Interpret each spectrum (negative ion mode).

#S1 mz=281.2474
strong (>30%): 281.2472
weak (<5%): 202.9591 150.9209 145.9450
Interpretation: Ion formula probably C18H33O2-. RT = 76 s CE 30.

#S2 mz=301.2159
strong (>30%): 301.2159 [C20H29O2- precursor]
medium (5-30%): 257.2256 [C19H29-] 196.9378 203.1789 [C15H23-]
weak (<5%): 283.2042 [C20H27O-] 192.0594 135.9450 93.0481
Interpretation: Likely formula C20H30O2 ([M-H]-, ion C20H29O2-). Confidence 0.92. RT = 85 s CE 30.

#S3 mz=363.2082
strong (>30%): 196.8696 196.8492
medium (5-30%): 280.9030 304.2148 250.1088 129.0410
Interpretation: Composition C22H32ClO2-; not identified further. Another ion of the same compound would help confirm this. Some main peaks are unassigned, so the spectrum may be mixed. RT = 97 s CE 30.

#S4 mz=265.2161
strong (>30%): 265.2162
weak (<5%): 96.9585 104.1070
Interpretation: Ion formula probably C17H29O2-. A better scan would help confirm this. RT = 94 s CE 30.

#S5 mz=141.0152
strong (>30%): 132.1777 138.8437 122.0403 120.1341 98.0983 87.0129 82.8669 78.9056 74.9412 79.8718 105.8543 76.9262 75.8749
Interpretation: Reads as inorganic or metal-containing ion. Confidence 0.65. RT = 87 s CE 30.

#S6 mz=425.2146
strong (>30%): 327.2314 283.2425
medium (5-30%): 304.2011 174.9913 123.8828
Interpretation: Ranked ion formulas (unconfirmed): C26H33O3S-, score 0.23. RT = 95 s CE 30.

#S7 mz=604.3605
strong (>30%): 305.2473 [C20H33O2-]
medium (5-30%): 530.3231 [C27H49NO7P-]
Interpretation: Likely formula C28H52NO7P ([M+CH3COO]-, ion C30H55NO9P-). Confidence 0.87. RT = 75 s CE 30.

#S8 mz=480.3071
strong (>30%): 255.2317 [C16H31O2-]
medium (5-30%): 480.3077 [C23H47NO7P- precursor] 224.0679 [C7H15NO5P-]
weak (<5%): 78.9574 168.0416
Interpretation: Likely formula C23H48NO7P ([M-H]-, ion C23H47NO7P-). Class: Glycerophospholipids. Confidence 0.99. RT = 84 s CE 30.
Structure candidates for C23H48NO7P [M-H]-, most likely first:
  CCCCCCCCCCCCCCCC(=O)OCC(O)COP(=O)(O)OCCN(C)C, p=30%
  other, p=70%

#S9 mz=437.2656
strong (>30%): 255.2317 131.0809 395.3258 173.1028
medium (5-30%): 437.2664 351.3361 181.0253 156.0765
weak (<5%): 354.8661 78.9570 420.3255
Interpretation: Composition C21H42O7P-; not identified further. Another ion of the same compound would help confirm this. The spectrum may be mixed. RT = 75 s CE 30.

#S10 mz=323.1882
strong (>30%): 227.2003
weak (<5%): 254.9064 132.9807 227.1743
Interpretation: Ranked ion formulas (unconfirmed): C15H31O5S-, score 0.09. RT = 90 s CE 30.

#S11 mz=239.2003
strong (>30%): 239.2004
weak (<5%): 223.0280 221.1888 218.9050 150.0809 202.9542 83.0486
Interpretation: Ion formula probably C15H27O2-. RT = 83 s CE 30.

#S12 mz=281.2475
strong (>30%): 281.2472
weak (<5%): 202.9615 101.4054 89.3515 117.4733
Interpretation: Ion formula probably C18H33O2-. A better scan would help confirm this. RT = 103 s CE 30.

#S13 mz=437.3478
strong (>30%): 255.2318 [C16H31O2-] 437.3489 [C24H45N4O3- precursor] 131.0810 [C5H11N2O2-] 173.1024 [C6H13N4O2-] 395.3251 [C23H43N2O3-]
medium (5-30%): 351.3376 [C22H43N2O-] 181.0259 354.8664
weak (<5%): 372.8643 255.2625 156.0771 336.8535 420.3228 272.9248
Interpretation: Likely the lipid FA 18:1 amide of arginine (C24H46N4O3, [M-H]-). Confidence 0.72. RT = 74 s CE 30.

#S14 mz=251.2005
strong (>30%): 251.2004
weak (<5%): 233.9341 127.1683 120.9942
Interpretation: Composition C16H27O2-; not identified further. A better scan would help confirm this. RT = 75 s CE 30.

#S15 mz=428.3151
strong (>30%): 428.3156 [C27H42NO3- precursor] 164.0700 [C9H10NO2-]
medium (5-30%): 197.0032 147.0439 [C9H7O2-] 304.2163 292.2589 125.0943
weak (<5%): 266.7557 229.0750 136.9588
Interpretation: A weak lead: FA 18:1 amide of phenylalanine, C27H43NO3, [M-H]-. Confidence 0.50. RT = 94 s CE 30.

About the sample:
Instrument: Thermo Q Exactive Plus Orbitrap
Preparation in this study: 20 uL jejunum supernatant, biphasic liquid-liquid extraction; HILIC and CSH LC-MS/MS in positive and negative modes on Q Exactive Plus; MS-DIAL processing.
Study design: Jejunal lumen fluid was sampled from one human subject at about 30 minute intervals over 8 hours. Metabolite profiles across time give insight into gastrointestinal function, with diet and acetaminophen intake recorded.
Method: CSH, negative mode
Run type: pooled QC
Sample: material: Jejunum
Study: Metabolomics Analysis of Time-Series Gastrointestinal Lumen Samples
